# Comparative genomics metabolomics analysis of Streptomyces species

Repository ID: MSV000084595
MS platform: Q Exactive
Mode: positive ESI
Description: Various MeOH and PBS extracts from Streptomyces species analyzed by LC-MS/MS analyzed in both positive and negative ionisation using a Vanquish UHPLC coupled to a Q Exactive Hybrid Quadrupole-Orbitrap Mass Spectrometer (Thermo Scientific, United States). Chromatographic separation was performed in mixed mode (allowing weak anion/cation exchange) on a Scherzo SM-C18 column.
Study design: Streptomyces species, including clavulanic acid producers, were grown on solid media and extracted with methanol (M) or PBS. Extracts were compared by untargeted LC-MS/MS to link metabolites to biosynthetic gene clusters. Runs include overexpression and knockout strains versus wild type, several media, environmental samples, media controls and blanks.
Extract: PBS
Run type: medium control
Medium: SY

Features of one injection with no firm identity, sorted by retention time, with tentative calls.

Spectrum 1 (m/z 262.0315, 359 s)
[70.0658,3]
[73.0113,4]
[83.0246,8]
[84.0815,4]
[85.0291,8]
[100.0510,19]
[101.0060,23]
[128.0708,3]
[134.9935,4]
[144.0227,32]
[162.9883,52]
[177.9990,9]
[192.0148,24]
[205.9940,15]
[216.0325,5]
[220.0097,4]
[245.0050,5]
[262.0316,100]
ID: Tentative composition C8H12N3O3S2+. Estimated probability 0.74.
Peak formulas, by exact mass: 70.0658: C4H8N+ | 73.0113: C3H5S+ | 83.0246: C3H3N2O+ | 84.0815: C5H10N+ | 85.0291: C4H5O2+ | 100.0510: C3H6N3O+ | 101.0060: C4H5OS+ | 128.0708: C6H10NO2+ | 134.9935: C4H7OS2+ | 144.0227: C4H6N3OS+ | 162.9883: C5H7O2S2+ (C3H5N3O lost) | 177.9990: C5H8NO2S2+ (C3H4N2O lost) | 192.0148: C6H10NO2S2+ (C2H2N2O lost) | 205.9940: C6H8NO3S2+ (C2H4N2 lost) | 220.0097: C7H10NO3S2+ (CH2N2 lost) | 245.0050: C8H9N2O3S2+ (NH3 lost) | 262.0316: precursor

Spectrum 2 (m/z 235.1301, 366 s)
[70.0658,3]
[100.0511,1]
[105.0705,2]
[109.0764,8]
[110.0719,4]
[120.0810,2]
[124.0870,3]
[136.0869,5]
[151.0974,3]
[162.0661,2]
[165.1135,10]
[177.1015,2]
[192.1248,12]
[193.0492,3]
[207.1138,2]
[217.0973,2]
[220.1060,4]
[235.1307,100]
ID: Likely formula C10H14N6O ([M+H]+, ion C10H15N6O+). Estimated probability 0.72.
Peak formulas, by exact mass: 70.0658: C4H8N+ | 100.0511: C3H6N3O+ | 109.0764: C6H9N2+ | 110.0719: C5H8N3+ | 124.0870: C6H10N3+ | 136.0869: C7H10N3+ (C3H5N3O lost) | 151.0974: C7H11N4+ (C3H4N2O lost) | 162.0661: C8H8N3O+ (C2H7N3 lost) | 165.1135: C8H13N4+ (C2H2N2O lost) | 177.1015: C8H11N5+• | 192.1248: C9H14N5+ (HNCO lost) | 235.1307: precursor

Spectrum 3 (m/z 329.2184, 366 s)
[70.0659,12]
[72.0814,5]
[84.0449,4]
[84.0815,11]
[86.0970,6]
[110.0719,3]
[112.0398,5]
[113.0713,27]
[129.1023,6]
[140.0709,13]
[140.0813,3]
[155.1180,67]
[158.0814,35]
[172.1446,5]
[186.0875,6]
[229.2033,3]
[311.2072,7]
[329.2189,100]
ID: Likely formula C15H28N4O4 ([M+H]+, ion C15H29N4O4+). Estimated probability 0.84.
Structure candidates for C15H28N4O4 [M+H]+, most likely first: O=C(O)CCC(=O)NCCCNCCCCN1CCCNC1=O (in silico) 24% | none of these 76%
Peak formulas, by exact mass: 70.0659: C4H8N+ | 72.0814: C4H10N+ | 84.0449: C4H6NO+ | 84.0815: C5H10N+ | 86.0970: C5H12N+ | 110.0719: C5H8N3+ | 112.0398: C5H6NO2+ | 113.0713: C5H9N2O+ | 129.1023: C6H13N2O+ | 140.0709: C7H10NO2+ | 155.1180: C8H15N2O+ | 158.0814: C7H12NO3+ | 172.1446: C8H18N3O+ | 186.0875: C7H12N3O3+ | 229.2033: C11H25N4O+ | 311.2072: C15H27N4O3+ (H2O lost) | 329.2189: precursor

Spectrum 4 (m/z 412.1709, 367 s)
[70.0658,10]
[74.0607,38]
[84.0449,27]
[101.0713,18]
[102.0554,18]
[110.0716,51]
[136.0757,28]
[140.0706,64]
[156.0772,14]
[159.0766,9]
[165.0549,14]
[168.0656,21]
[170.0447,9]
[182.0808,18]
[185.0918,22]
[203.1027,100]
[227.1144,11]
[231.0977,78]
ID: [M+H]+ of C18H25N3O8; a weak lead is Thr-Glu-Tyr, CC(O)C(N)C(=O)NC(CCC(=O)O)C(=O)NC(Cc1ccc(O)cc1)C(=O)O or something close to it. Estimated probability 0.52.
Structure candidates for C18H25N3O8 [M+H]+, most likely first: Thr-Glu-Tyr, CC(O)C(N)C(=O)NC(CCC(=O)O)C(=O)NC(Cc1ccc(O)cc1)C(=O)O 40% | Glu-Thr-Tyr, CC(O)C(NC(=O)C(N)CCC(=O)O)C(=O)NC(Cc1ccc(O)cc1)C(=O)O 4% | none of these 56%
Peak formulas, by exact mass: 70.0658: C4H8N+ | 74.0607: C3H8NO+ | 84.0449: C4H6NO+ | 101.0713: C4H9N2O+ | 102.0554: C4H8NO2+ | 110.0716: C5H8N3+ | 136.0757: C8H10NO+ | 140.0706: C7H10NO2+ | 156.0772: C6H10N3O2+ | 159.0766: C6H11N2O3+ | 165.0549: C9H9O3+ | 168.0656: C8H10NO3+ | 170.0447: C7H8NO4+ | 182.0808: C9H12NO3+ | 185.0918: C8H13N2O3+ | 203.1027: C8H15N2O4+ | 231.0977: C9H15N2O5+

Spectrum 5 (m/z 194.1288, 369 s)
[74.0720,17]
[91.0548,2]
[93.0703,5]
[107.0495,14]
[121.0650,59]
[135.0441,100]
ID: Tentative composition C10H16N3O+.

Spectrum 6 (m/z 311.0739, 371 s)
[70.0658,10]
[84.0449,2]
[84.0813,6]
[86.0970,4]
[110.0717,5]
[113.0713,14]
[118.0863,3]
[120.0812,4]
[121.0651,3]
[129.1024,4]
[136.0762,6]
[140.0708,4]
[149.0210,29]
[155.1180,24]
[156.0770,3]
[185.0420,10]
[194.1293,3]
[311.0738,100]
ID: Mass differences fit C6H10O5 to 149.0210. Low-mass fragments fit 156.0770 C6H10N3O2+, 140.0708 C7H10NO2+, 136.0762 C8H10NO+, 129.1024 C6H13N2O+, 121.0651 C8H9O+, 120.0812 C8H10N+, 118.0863 C5H12NO2+, 113.0713 C5H9N2O+, 110.0717 C5H8N3+, 86.0970 C5H12N+, 84.0813 C5H10N+, 84.0449 C4H6NO+, 70.0658 C4H8N+.

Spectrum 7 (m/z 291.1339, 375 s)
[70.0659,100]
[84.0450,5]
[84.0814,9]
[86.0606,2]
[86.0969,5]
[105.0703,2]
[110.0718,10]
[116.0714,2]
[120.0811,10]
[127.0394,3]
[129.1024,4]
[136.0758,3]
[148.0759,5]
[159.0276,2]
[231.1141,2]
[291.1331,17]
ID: Likely formula C15H18N2O4 ([M+H]+, ion C15H19N2O4+). Estimated probability 0.88.
Peak formulas, by exact mass: 70.0659: C4H8N+ | 84.0450: C4H6NO+ | 84.0814: C5H10N+ | 86.0969: C5H12N+ | 120.0811: C8H10N+ | 129.1024: C6H13N2O+ | 148.0759: C9H10NO+ | 291.1331: precursor

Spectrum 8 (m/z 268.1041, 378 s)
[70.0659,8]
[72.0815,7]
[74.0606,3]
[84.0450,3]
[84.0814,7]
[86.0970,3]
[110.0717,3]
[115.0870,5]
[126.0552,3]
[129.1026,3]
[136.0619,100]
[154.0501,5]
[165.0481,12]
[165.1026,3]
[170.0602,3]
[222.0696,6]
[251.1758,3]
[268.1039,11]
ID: [M+H]+ of C10H13N5O4; a weak lead is Adenosine, Nc1ncnc2c1ncn2C1OC(CO)C(O)C1O or something close to it. Estimated probability 0.56.
Structure candidates for C10H13N5O4 [M+H]+, most likely first: Adenosine, Nc1ncnc2c1ncn2C1OC(CO)C(O)C1O 14% | none of these 86%
Peak formulas, by exact mass: 70.0659: C4H8N+ | 72.0815: C4H10N+ | 84.0814: C5H10N+ | 115.0870: C5H11N2O+ | 136.0619: C5H6N5+ | 154.0501: C7H8NO3+ | 268.1039: precursor

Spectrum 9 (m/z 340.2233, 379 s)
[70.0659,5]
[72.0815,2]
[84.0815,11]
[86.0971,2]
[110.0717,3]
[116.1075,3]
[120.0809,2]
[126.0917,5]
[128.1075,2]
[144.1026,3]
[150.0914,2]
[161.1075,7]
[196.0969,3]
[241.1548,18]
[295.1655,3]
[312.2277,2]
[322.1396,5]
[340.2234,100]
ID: Tentative composition C17H30N3O4+. Estimated probability 0.55.
Peak formulas, by exact mass: 70.0659: C4H8N+ | 72.0815: C4H10N+ | 84.0815: C5H10N+ | 86.0971: C5H12N+ | 110.0717: C5H8N3+ | 116.1075: C6H14NO+ | 120.0809: C8H10N+ | 126.0917: C7H12NO+ | 128.1075: C7H14NO+ | 144.1026: C7H14NO2+ | 150.0914: C9H12NO+ | 161.1075: C10H13N2+ | 196.0969: C10H14NO3+ | 241.1548: C12H21N2O3+ (C5H9NO lost) | 295.1655: C15H23N2O4+ (C2H7N lost) | 312.2277: C16H30N3O3+ (CO lost) | 340.2234: precursor

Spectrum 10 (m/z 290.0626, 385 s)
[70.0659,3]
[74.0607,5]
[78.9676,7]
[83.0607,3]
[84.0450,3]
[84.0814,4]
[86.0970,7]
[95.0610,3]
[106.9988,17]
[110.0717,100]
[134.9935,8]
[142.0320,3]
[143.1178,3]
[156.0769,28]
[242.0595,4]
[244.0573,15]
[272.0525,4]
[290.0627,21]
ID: Tentative composition C10H16N3O3S2+. Estimated probability 0.66.
Peak formulas, by exact mass: 74.0607: C3H8NO+ | 78.9676: CH3S2+ | 84.0814: C5H10N+ | 86.0970: C5H12N+ | 106.9988: C3H7S2+ | 110.0717: C5H8N3+ | 134.9935: C4H7OS2+ | 156.0769: C6H10N3O2+ | 242.0595: C9H12N3O3S+ (CH4S lost) | 244.0573: C9H14N3OS2+ (CH2O2 lost) | 290.0627: precursor

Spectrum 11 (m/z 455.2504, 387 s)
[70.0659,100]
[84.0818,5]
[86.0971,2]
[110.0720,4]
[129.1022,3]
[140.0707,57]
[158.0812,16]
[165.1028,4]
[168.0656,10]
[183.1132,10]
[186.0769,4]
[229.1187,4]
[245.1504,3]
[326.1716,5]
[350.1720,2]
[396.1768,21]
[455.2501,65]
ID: Mass differences fit C3H9N to 396.1768. Low-mass fragments fit 168.0656 C8H10NO3+, 158.0812 C7H12NO3+, 140.0707 C7H10NO2+, 70.0659 C4H8N+. Ranked ion formulas (unconfirmed): C21H35N4O7+ (94% of fragment height).

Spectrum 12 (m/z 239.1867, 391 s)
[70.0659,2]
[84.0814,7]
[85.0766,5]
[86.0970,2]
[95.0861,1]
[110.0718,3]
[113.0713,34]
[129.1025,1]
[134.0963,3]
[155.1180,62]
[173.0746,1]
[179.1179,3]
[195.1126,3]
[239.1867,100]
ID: Tentative composition C12H23N4O+. Estimated probability 0.78.
Peak formulas, by exact mass: 84.0814: C5H10N+ | 85.0766: C4H9N2+ | 110.0718: C5H8N3+ | 113.0713: C5H9N2O+ | 134.0963: C9H12N+ | 155.1180: C8H15N2O+ (C4H8N2 lost) | 179.1179: C10H15N2O+ (C2H8N2 lost) | 239.1867: precursor

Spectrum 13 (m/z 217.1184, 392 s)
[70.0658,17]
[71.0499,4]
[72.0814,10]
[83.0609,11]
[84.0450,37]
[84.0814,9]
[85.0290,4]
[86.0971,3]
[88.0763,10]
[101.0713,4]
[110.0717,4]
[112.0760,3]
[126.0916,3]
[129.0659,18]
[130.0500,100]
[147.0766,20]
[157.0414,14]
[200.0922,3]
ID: [M+H]+ of C9H16N2O4; a weak lead is butyrylglutamine, CCCC(=O)NC(CCC(N)=O)C(=O)O or something close to it. Estimated probability 0.58.
Structure candidates for C9H16N2O4 [M+H]+, most likely first: butyrylglutamine, CCCC(=O)NC(CCC(N)=O)C(=O)O 18% | none of these 82%
Peak formulas, by exact mass: 70.0658: C4H8N+ | 71.0499: C4H7O+ | 72.0814: C4H10N+ | 83.0609: C4H7N2+ | 84.0450: C4H6NO+ | 84.0814: C5H10N+ | 85.0290: C4H5O2+ | 88.0763: C4H10NO+ | 101.0713: C4H9N2O+ | 129.0659: C5H9N2O2+ (C4H8O2 lost) | 130.0500: C5H8NO3+ (C4H9NO lost) | 147.0766: C5H11N2O3+ (C4H6O lost)

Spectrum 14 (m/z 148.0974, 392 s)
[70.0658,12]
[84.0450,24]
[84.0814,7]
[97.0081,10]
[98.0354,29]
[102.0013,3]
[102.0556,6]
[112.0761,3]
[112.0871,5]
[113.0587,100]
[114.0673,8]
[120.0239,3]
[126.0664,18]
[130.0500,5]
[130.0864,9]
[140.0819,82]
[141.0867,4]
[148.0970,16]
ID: Low-mass fragments fit 130.0864 C6H12NO2+, 102.0556 C4H8NO2+, 84.0814 C5H10N+, 70.0658 C4H8N+.

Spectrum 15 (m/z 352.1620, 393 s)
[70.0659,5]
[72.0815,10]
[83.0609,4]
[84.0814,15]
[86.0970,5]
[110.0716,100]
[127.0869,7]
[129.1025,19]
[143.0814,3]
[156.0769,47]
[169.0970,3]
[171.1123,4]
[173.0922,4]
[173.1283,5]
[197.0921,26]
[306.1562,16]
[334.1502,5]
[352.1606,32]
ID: Tentative composition C15H22N5O5+. Estimated probability 0.66.
Peak formulas, by exact mass: 70.0659: C4H8N+ | 72.0815: C4H10N+ | 84.0814: C5H10N+ | 86.0970: C5H12N+ | 110.0716: C5H8N3+ | 127.0869: C6H11N2O+ | 129.1025: C6H13N2O+ | 156.0769: C6H10N3O2+ | 171.1123: C8H15N2O2+ | 173.0922: C7H13N2O3+ | 173.1283: C8H17N2O2+ | 197.0921: C9H13N2O3+ | 306.1562: C14H20N5O3+ (CH2O2 lost) | 352.1606: precursor

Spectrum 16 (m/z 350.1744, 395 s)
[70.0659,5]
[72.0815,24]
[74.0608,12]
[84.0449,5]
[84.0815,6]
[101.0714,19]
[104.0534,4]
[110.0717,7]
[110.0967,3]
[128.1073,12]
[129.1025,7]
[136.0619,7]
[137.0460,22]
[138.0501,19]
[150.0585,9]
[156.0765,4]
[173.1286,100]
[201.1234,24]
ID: [M+H]+ of C14H27N3O5S; a weak lead is Thr-Val-Met, CSCCC(NC(=O)C(NC(=O)C(N)C(C)O)C(C)C)C(=O)O or something close to it. Estimated probability 0.51.
Structure candidates for C14H27N3O5S [M+H]+, most likely first: Thr-Val-Met, CSCCC(NC(=O)C(NC(=O)C(N)C(C)O)C(C)C)C(=O)O 51% | none of these 49%
Peak formulas, by exact mass: 70.0659: C4H8N+ | 72.0815: C4H10N+ | 74.0608: C3H8NO+ | 84.0449: C4H6NO+ | 84.0815: C5H10N+ | 101.0714: C4H9N2O+ | 110.0717: C5H8N3+ | 128.1073: C7H14NO+ | 129.1025: C6H13N2O+ | 138.0501: C8H10S+• | 150.0585: C5H12NO2S+ | 173.1286: C8H17N2O2+ | 201.1234: C9H17N2O3+

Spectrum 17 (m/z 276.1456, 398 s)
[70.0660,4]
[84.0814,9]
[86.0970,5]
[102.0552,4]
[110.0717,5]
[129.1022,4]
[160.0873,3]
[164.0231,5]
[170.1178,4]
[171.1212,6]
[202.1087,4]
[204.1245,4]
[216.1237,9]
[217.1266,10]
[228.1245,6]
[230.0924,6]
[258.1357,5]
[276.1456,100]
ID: Mass differences fit H2O to 258.1357. Low-mass fragments fit 170.1178 C9H16NO2+, 160.0873 C9H10N3+, 129.1022 C6H13N2O+, 110.0717 C5H8N3+, 102.0552 C4H8NO2+, 86.0970 C5H12N+, 84.0814 C5H10N+.

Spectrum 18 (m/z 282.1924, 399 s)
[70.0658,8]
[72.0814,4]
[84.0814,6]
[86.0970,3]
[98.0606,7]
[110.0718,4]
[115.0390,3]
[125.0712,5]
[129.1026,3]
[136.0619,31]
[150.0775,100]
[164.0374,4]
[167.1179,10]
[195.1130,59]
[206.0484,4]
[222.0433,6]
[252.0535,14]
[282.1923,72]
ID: Tentative composition C13H24N5O2+. Estimated probability 0.66.
Peak formulas, by exact mass: 70.0658: C4H8N+ | 84.0814: C5H10N+ | 98.0606: C5H8NO+ | 125.0712: C6H9N2O+ | 136.0619: C5H6N5+ | 150.0775: C6H8N5+ | 167.1179: C9H15N2O+ | 195.1130: C10H15N2O2+ (C3H9N3 lost) | 282.1923: precursor

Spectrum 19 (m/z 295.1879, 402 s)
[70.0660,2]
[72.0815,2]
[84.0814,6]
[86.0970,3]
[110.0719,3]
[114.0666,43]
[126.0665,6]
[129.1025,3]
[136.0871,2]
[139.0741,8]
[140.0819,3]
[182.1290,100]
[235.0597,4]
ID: Low-mass fragments fit 126.0665 C5H8N3O+, 114.0666 C4H8N3O+, 84.0814 C5H10N+. Ranked ion formulas (unconfirmed): C13H23N6O2+ (88% of fragment height).

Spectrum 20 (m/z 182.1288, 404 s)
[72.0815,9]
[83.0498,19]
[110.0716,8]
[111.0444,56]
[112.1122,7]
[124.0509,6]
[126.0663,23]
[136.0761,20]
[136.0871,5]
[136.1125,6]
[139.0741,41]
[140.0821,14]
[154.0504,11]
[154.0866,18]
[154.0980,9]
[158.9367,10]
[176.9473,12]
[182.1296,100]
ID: Likely formula C9H15N3O ([M+H]+, ion C9H16N3O+). Estimated probability 0.77.
Peak formulas, by exact mass: 72.0815: C4H10N+ | 83.0498: C5H7O+ (C4H9N3 lost) | 110.0716: C5H8N3+ (C4H8O lost) | 112.1122: C7H14N+ (C2H2N2O lost) | 124.0509: C5H6N3O+ (C4H10 lost) | 126.0663: C5H8N3O+ (C4H8 lost) | 136.0761: C8H10NO+ (CH6N2 lost) | 136.0871: C7H10N3+ (C2H6O lost) | 139.0741: C6H9N3O+• | 140.0821: C6H10N3O+ (C3H6 lost) | 154.0980: C7H12N3O+ (C2H4 lost) | 182.1296: precursor

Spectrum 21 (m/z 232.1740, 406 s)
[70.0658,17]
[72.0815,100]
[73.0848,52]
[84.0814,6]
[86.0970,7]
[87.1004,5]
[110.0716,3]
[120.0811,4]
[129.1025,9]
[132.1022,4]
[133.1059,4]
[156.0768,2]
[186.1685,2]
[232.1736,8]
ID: Likely formula C11H22N2O3 ([M+H]+, ion C11H23N2O3+). The selected precursor is its M+1 isotope peak. Estimated probability 0.93.

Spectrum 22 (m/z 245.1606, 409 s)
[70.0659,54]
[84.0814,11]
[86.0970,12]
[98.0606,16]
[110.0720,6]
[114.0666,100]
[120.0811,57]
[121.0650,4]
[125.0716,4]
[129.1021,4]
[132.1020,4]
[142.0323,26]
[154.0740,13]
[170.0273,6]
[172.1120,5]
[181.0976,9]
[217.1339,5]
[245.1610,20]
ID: Likely formula C10H20N4O3 ([M+H]+, ion C10H21N4O3+). A better scan would help confirm this. Estimated probability 0.84.
Peak formulas, by exact mass: 70.0659: C4H8N+ | 84.0814: C5H10N+ | 86.0970: C5H12N+ | 98.0606: C5H8NO+ | 110.0720: C5H8N3+ | 114.0666: C4H8N3O+ | 120.0811: C8H10N+ | 129.1021: C6H13N2O+ | 154.0740: C7H10N2O2+• | 181.0976: C9H13N2O2+ (CH8N2O lost) | 245.1610: precursor

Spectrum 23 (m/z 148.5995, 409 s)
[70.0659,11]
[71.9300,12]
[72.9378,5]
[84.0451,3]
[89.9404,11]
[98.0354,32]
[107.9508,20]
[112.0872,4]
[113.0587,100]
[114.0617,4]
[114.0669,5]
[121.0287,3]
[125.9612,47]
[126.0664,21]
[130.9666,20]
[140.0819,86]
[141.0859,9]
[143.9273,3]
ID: No annotation.

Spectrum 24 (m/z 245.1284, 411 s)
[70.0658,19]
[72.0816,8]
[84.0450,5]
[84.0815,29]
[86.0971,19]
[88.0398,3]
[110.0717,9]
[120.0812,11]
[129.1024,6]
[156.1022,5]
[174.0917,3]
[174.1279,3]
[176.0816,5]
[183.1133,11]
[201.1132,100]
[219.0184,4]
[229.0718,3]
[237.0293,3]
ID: Tentative composition C14H17N2O2+.

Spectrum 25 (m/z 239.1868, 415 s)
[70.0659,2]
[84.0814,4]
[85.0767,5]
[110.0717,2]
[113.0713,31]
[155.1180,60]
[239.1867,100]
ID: Tentative composition C12H23N4O+. Estimated probability 0.78.
Peak formulas, by exact mass: 84.0814: C5H10N+ | 85.0767: C4H9N2+ | 113.0713: C5H9N2O+ | 155.1180: C8H15N2O+ (C4H8N2 lost) | 239.1867: precursor
